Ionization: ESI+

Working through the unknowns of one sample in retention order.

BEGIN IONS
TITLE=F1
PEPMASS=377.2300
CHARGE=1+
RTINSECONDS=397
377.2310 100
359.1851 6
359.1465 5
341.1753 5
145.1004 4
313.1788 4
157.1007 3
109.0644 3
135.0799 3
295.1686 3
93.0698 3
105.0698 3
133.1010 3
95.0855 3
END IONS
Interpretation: Tentative composition C22H33O5+.
Peak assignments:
m/z 93.0698 C7H9+
m/z 95.0855 C7H11+
m/z 105.0698 C8H9+
m/z 109.0644 C7H9O+
m/z 135.0799 C9H11O+
m/z 157.1007 C12H13+
m/z 295.1686 C20H23O2+ loss of C2H10O3
m/z 313.1788 C20H25O3+ loss of C2H8O2
m/z 377.2310 C22H33O5+ precursor

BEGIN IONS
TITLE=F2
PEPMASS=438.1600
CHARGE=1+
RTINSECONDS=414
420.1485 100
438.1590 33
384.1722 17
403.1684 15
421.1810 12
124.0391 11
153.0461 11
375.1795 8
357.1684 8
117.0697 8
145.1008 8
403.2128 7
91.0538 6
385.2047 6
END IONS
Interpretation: Losses from the precursor: H2O to 420.1485. Small ions: 124.0391 C6H6NO2+, 117.0697 C9H9+, 91.0538 C7H7+.

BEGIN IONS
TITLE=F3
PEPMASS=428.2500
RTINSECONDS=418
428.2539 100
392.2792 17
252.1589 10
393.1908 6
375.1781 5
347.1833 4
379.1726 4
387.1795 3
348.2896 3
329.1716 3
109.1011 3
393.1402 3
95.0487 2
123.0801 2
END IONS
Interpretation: Small ions: 123.0801 C8H11O+, 109.1011 C8H13+, 95.0487 C6H7O+.

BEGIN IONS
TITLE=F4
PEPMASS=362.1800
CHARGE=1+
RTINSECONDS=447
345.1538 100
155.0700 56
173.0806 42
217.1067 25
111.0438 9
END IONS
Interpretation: [M+NH4]+ of C16H24O8; best candidate, uncertain: 1,4,11,14-tetraoxacycloicosane-5,10,15,20-tetrone, O=C1CCCCC(=O)OCCOC(=O)CCCCC(=O)OCCO1. Class: Carboxylic acids and derivatives.
Peak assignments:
m/z 111.0438 C6H7O2+
m/z 155.0700 C8H11O3+
m/z 173.0806 C8H13O4+
m/z 217.1067 C10H17O5+
m/z 345.1538 C16H25O8+ loss of NH3
Candidates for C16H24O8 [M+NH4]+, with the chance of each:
0.54 1,4,11,14-tetraoxacycloicosane-5,10,15,20-tetrone, O=C1CCCCC(=O)OCCOC(=O)CCCCC(=O)OCCO1
0.03 1,6,11,16-tetraoxacycloicosane-2,5,12,15-tetrone, O=C1CCC(=O)OCCCCOC(=O)CCC(=O)OCCCCO1
0.43 something else

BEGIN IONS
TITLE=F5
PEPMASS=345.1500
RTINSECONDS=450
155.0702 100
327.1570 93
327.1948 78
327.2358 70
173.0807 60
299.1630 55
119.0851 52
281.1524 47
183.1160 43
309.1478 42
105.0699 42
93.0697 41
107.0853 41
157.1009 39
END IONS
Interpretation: The ion at 173.0807 would be the monomer if this is a proton-bound dimer. Small ions: 173.0807 C8H13O4+, 157.1009 C12H13+, 155.0702 C8H11O3+, 119.0851 C9H11+, 107.0853 C8H11+, 105.0699 C8H9+, 93.0697 C7H9+.

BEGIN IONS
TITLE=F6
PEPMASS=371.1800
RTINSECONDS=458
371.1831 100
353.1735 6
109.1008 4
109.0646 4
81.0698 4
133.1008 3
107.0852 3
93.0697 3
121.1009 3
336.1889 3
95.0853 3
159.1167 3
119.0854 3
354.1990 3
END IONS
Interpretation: Small ions: 159.1167 C12H15+, 119.0854 C9H11+, 109.1008 C8H13+, 109.0646 C7H9O+, 107.0852 C8H11+, 95.0853 C7H11+, 93.0697 C7H9+, 81.0698 C6H9+.

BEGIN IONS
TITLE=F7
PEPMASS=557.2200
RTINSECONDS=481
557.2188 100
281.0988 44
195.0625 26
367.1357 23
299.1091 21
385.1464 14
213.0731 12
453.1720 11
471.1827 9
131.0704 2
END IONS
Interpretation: Likely CC(O)CC(=O)OC(C)CC(=O)OC(C)CC(=O)OC(C)CC(=O)OC(C)CC(=O)OC(C)CC(=O)O (C24H38O13, [M+Na]+). Class: Carboxylic acids and derivatives.
Peak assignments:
m/z 131.0704 C6H11O3+
m/z 195.0625 C8H12NaO4+
m/z 213.0731 C8H14NaO5+
m/z 281.0988 C12H18NaO6+
m/z 299.1091 C12H20NaO7+
m/z 367.1357 C16H24NaO8+
m/z 385.1464 C16H26NaO9+
m/z 453.1720 C20H30NaO10+
m/z 471.1827 C20H32NaO11+ loss of C4H6O2
m/z 557.2188 C24H38NaO13+ precursor
Candidates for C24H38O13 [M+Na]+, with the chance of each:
0.79 CC(O)CC(=O)OC(C)CC(=O)OC(C)CC(=O)OC(C)CC(=O)OC(C)CC(=O)OC(C)CC(=O)O
0.21 something else

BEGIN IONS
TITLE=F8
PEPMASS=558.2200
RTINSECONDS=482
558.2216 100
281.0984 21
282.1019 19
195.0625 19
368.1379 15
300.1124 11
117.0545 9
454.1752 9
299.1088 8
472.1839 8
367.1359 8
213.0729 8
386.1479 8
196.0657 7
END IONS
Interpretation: Small ions: 117.0545 C5H9O3+.
